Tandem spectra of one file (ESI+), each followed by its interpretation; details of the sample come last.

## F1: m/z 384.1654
- 384.165 : 100 [precursor]
- 352.143 : 56
- 349.128 : 51 [C18H21O7+ loss of H2O + NH3]
- 366.157 : 42 [C18H24NO7+ loss of H2O]
- 306.097 : 41
- 334.130 : 41 [C17H20NO6+ loss of CH6O2]
- 352.096 : 36
- 367.136 : 36
- 306.135 : 33 [C16H20NO5+ loss of C2H6O3]
- 366.119 : 27
Call: Composition C18H26NO8+; not identified further. Observed at 4.7 min.

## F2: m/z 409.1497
- 409.151 : 100 [precursor]
- 377.131 : 38
- 391.143 : 30
- 331.121 : 24
- 359.115 : 20
- 377.177 : 20
- 313.108 : 18 [C18H17O5+ loss of C2H8O4]
- 285.113 : 18 [C17H17O4+]
- 349.135 : 17
- 271.097 : 16 [C16H15O4+]
Call: Likely formula C20H24O9 ([M+H]+, ion C20H25O9+). Observed at 4.7 min.

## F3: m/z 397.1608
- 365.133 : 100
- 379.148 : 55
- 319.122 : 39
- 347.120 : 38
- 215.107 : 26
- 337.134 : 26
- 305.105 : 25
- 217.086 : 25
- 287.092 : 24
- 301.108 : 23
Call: No confident formula. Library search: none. Observed at 4.3 min.

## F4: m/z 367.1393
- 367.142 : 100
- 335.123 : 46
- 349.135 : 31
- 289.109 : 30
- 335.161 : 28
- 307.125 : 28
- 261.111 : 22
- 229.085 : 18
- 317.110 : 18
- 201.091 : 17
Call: Composition C18H23O8+; not identified further. Possibly formed in the source. Observed at 4.5 min.

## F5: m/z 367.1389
- 367.141 : 100 [precursor]
- 335.122 : 44
- 349.133 : 27
- 289.110 : 24
- 243.100 : 23
- 335.161 : 19
- 215.107 : 19 [C14H15O2+]
- 261.113 : 19 [C15H17O4+]
- 307.125 : 18
- 271.097 : 18 [C16H15O4+ loss of C2H8O4]
Call: Likely formula C18H22O8 ([M+H]+, ion C18H23O8+). A better scan would help confirm this. Observed at 4.7 min.

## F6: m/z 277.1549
- 70.066 : 100 [C4H8N+]
- 277.155 : 31 [precursor]
- 180.102 : 12 [C10H14NO2+ loss of C5H7NO]
- 120.081 : 6 [C8H10N+]
- 245.129 : 5 [C14H17N2O2+ loss of CH4O]
- 189.090 : 3
- 245.092 : 3
- 231.100 : 3
- 217.086 : 3
- 203.106 : 3
Call: Tentatively COC(=O)C(Cc1ccccc1)NC(=O)C1CCCN1 or a related isomer (C15H20N2O3, [M+H]+). Class: Carboxylic acids and derivatives. Observed at 4.3 min.
Candidates for C15H20N2O3 [M+H]+, with the chance of each: 0.51 COC(=O)C(Cc1ccccc1)NC(=O)C1CCCN1; 0.49 none of these

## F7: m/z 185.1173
- 111.044 : 100 [C6H7O2+ loss of C4H10O]
- 135.044 : 97
- 107.086 : 75 [C8H11+ loss of C2H6O3]
- 97.065 : 75 [C6H9O+ loss of C4H8O2]
- 57.034 : 74 [C3H5O+]
- 79.055 : 65 [C6H7+]
- 153.055 : 60
- 125.060 : 60 [C7H9O2+ loss of C3H8O]
- 107.049 : 48 [C7H7O+ loss of C3H10O2]
- 153.091 : 25 [C9H13O2+ loss of CH4O]
Call: Likely formula C10H16O3 ([M+H]+, ion C10H17O3+). Observed at 4.6 min.

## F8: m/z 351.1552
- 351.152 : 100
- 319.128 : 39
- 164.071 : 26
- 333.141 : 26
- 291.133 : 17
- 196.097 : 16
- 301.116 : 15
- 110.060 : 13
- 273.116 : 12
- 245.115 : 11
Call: Fragments with one fitting formula: 110.060 C6H8NO+. No confident formula. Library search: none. Observed at 4.4 min.

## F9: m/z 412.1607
- 380.134 : 100 [C18H22NO8+ loss of CH4O]
- 362.124 : 79 [C18H20NO7+ loss of CH6O2]
- 334.130 : 64 [C17H20NO6+ loss of C2H6O3]
- 394.149 : 57
- 302.103 : 49 [C16H16NO5+]
- 377.120 : 47
- 320.113 : 44 [C16H18NO6+ loss of C3H8O3]
- 175.060 : 39 [C7H11O5+]
- 352.141 : 39 [C17H22NO7+ loss of C2H4O2]
- 288.124 : 37 [C16H18NO4+]
Call: Best ion formula, uncertain: C19H26NO9+. Observed at 4.6 min.

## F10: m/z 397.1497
- 397.149 : 100 [precursor]
- 365.134 : 44
- 319.120 : 27
- 379.143 : 26
- 273.113 : 25 [C16H17O4+]
- 231.101 : 22
- 337.134 : 22
- 347.116 : 22
- 217.086 : 21 [C13H13O3+]
- 213.091 : 19 [C14H13O2+]
Call: Likely formula C19H24O9 ([M+H]+, ion C19H25O9+). Observed at 4.8 min.

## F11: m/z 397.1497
- 397.150 : 100 [precursor]
- 365.132 : 43
- 319.121 : 36
- 259.096 : 29 [C15H15O4+]
- 347.114 : 28 [C18H19O7+ loss of CH6O2]
- 301.108 : 25 [C17H17O5+ loss of C2H8O4]
- 241.087 : 25
- 379.142 : 23
- 217.086 : 22 [C13H13O3+]
- 273.112 : 22 [C16H17O4+]
Call: Likely formula C19H24O9 ([M+H]+, ion C19H25O9+). Observed at 4.9 min.

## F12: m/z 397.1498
- 397.149 : 100 [precursor]
- 365.131 : 48
- 379.146 : 30
- 347.118 : 23
- 301.107 : 23 [C17H17O5+ loss of C2H8O4]
- 319.122 : 21
- 273.111 : 20
- 231.101 : 19 [C14H15O3+]
- 337.136 : 18
- 217.086 : 17 [C13H13O3+]
Call: Likely formula C19H24O9 ([M+H]+, ion C19H25O9+). Observed at 4.7 min.

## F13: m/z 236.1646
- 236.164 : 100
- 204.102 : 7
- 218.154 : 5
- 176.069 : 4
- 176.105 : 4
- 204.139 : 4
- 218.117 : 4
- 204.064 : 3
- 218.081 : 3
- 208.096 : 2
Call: Likely formula C14H21NO2 ([M+H]+, ion C14H22NO2+). Observed at 4.4 min.

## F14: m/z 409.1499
- 409.150 : 100 [precursor]
- 377.130 : 30
- 391.141 : 21 [C20H23O8+ loss of H2O]
- 331.119 : 21 [C18H19O6+ loss of C2H6O3]
- 349.133 : 18
- 303.124 : 15 [C17H19O5+]
- 271.096 : 15
- 243.101 : 14
- 359.115 : 14
- 285.112 : 14 [C17H17O4+]
Call: Likely formula C20H24O9 ([M+H]+, ion C20H25O9+). Observed at 4.9 min.

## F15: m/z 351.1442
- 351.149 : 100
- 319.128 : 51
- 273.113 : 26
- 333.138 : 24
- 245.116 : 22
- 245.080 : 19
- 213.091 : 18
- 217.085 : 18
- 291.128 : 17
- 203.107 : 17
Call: No confident formula. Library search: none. Observed at 4.8 min.

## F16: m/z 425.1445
- 425.144 : 100 [precursor]
- 393.120 : 36 [C19H21O9+ loss of CH4O]
- 347.115 : 23
- 407.134 : 23 [C20H23O9+ loss of H2O]
- 301.107 : 20 [C17H17O5+]
- 329.102 : 19
- 361.133 : 18
- 365.130 : 17
- 393.164 : 16
- 287.092 : 16 [C16H15O5+]
Call: Likely formula C20H24O10 ([M+H]+, ion C20H25O10+). Observed at 4.8 min.

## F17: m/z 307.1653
- 307.166 : 100 [precursor]
- 289.155 : 53 [C16H21N2O3+ loss of H2O]
- 275.139 : 23 [C15H19N2O3+ loss of CH4O]
- 275.102 : 8
- 261.160 : 5 [C15H21N2O2+ loss of CH2O2]
- 201.088 : 4 [C8H13N2O4+]
- 229.136 : 4
- 289.118 : 4
- 173.096 : 3 [C12H13O+]
- 187.075 : 3
Call: Likely formula C16H22N2O4 ([M+H]+, ion C16H23N2O4+). Observed at 4.2 min.

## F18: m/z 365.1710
- 365.170 : 100 [precursor]
- 333.144 : 27 [C17H21N2O5+ loss of CH4O]
- 333.105 : 17
- 347.118 : 16
- 347.158 : 16
- 305.107 : 15
- 259.098 : 13 [C15H15O4+]
- 287.095 : 12
- 231.100 : 12
- 315.130 : 10
Call: Best ion formula, uncertain: C18H25N2O6+. Observed at 4.5 min.
Candidates for C18H21NO6 [M+NH4]+, with the chance of each: 0.25 Naproxcinod, COc1ccc2cc(C(C)C(=O)OCCCCO[N+](=O)[O-])ccc2c1; 0.03 COc1ccc2c(C)c(CCC(=O)NC(C)C(=O)O)c(=O)oc2c1C; 0.72 none of these

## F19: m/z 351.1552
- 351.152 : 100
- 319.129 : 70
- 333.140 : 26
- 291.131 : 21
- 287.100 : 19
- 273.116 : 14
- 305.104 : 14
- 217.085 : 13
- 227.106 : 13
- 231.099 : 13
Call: Precursor loses CH4O to 319.129. No confident formula. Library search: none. Observed at 4.5 min.

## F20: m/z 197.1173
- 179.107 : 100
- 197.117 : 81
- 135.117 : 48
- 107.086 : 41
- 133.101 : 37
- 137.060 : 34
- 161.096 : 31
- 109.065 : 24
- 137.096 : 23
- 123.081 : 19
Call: Precursor loses H2O to 179.107, 2 H2O to 161.096, C2H4O2 to 137.096, CH2O2 + H2O to 133.101. Fragments with one fitting formula: 137.096 C9H13O+, 135.117 C10H15+, 133.101 C10H13+, 123.081 C8H11O+, 109.065 C7H9O+, 107.086 C8H11+. No confident formula. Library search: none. Observed at 4.8 min.

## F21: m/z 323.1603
- 176.092 : 100 [C7H14NO4+]
- 120.081 : 94 [C8H10N+]
- 144.066 : 37 [C6H10NO3+]
- 116.071 : 24 [C5H10NO2+]
- 323.160 : 19 [precursor]
- 84.045 : 12 [C4H6NO+]
- 158.081 : 8 [C7H12NO3+]
- 159.066 : 7 [C7H11O4+]
- 263.139 : 6
- 291.134 : 5
Call: [M+H]+ of C16H22N2O5; probably COC(=O)CCC(NC(=O)C(N)Cc1ccccc1)C(=O)OC or a near isomer. Observed at 4.3 min.
Candidates for C16H22N2O5 [M+H]+, with the chance of each: 0.73 COC(=O)CCC(NC(=O)C(N)Cc1ccccc1)C(=O)OC; 0.27 none of these

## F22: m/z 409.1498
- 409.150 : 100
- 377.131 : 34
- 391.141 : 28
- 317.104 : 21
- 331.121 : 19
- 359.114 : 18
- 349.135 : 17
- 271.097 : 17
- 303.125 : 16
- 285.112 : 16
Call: Precursor loses H2O to 391.141. No confident formula. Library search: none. Observed at 4.8 min.

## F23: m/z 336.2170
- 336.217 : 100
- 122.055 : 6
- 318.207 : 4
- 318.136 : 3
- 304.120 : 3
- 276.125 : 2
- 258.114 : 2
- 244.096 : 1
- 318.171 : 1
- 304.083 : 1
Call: Precursor loses H2O to 318.207. No confident formula. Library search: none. Observed at 4.3 min.

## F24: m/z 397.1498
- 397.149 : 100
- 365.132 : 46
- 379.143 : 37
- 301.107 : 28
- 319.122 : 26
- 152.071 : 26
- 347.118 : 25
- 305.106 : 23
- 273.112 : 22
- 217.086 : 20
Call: Composition C19H25O9+; not identified further. A better scan would help confirm this. Observed at 4.6 min.

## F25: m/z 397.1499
- 397.151 : 100 [precursor]
- 365.133 : 37
- 379.143 : 34
- 319.123 : 21
- 347.120 : 21
- 301.108 : 17 [C17H17O5+ loss of C2H8O4]
- 337.141 : 16
- 259.097 : 15 [C15H15O4+]
- 213.091 : 14
- 215.107 : 14 [C14H15O2+]
Call: Likely formula C19H24O9 ([M+H]+, ion C19H25O9+). Observed at 4.5 min.

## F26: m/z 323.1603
- 323.159 : 100 [precursor]
- 263.139 : 26 [C14H19N2O3+ loss of C2H4O2]
- 291.133 : 22
- 305.147 : 18
- 281.150 : 16 [C14H21N2O4+ loss of C2H2O]
- 182.082 : 15 [C9H12NO3+]
- 217.085 : 9
- 138.092 : 9 [C8H12NO+]
- 245.079 : 9
- 263.089 : 8
Call: Best ion formula, uncertain: C16H23N2O5+. Observed at 4.5 min.

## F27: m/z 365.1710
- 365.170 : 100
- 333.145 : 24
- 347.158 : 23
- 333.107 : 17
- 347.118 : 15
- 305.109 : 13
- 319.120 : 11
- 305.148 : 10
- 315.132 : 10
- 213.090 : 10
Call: Composition C18H25N2O6+; not identified further. A better scan would help confirm this. Observed at 4.2 min.

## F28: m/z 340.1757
- 340.177 : 100 [precursor]
- 308.113 : 47
- 280.155 : 41 [C15H22NO4+ loss of C2H4O2]
- 88.040 : 39 [C3H6NO2+]
- 280.119 : 34 [C14H18NO5+ loss of C3H8O]
- 322.129 : 34
- 226.144 : 31 [C12H20NO3+]
- 262.108 : 26 [C14H16NO4+ loss of C3H10O2]
- 290.103 : 23
- 248.091 : 21
Call: Composition C17H26NO6+; not identified further. Observed at 4.8 min.

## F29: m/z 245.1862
- 86.097 : 100 [C5H12N+]
- 245.187 : 42 [precursor]
- 132.102 : 26 [C6H14NO2+]
- 186.149 : 26 [C10H20NO2+ loss of C2H5NO]
- 185.165 : 12 [C10H21N2O+ loss of C2H4O2]
- 72.081 : 11 [C4H10N+]
- 144.066 : 8 [C6H10NO3+]
- 185.096 : 6
- 154.123 : 6 [C9H16NO+ loss of C3H9NO2]
- 69.071 : 6 [C5H9+]
Call: Likely formula C12H24N2O3 ([M+H]+, ion C12H25N2O3+). Observed at 4.1 min.

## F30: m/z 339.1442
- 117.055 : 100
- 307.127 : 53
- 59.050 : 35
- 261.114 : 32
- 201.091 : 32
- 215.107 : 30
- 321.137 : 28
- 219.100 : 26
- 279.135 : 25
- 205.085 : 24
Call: Fragments with one fitting formula: 117.055 C5H9O3+. No confident formula. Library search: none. Observed at 4.8 min.

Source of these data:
Source given for the study: dissolved organic matter
Acquired on: Q Exactive Plus
Preparation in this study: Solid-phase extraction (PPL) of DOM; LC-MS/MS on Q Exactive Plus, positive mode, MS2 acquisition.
Material: dissolved organic matter, PPL extract
Study: NIOZ data for DOM interlaboratory study
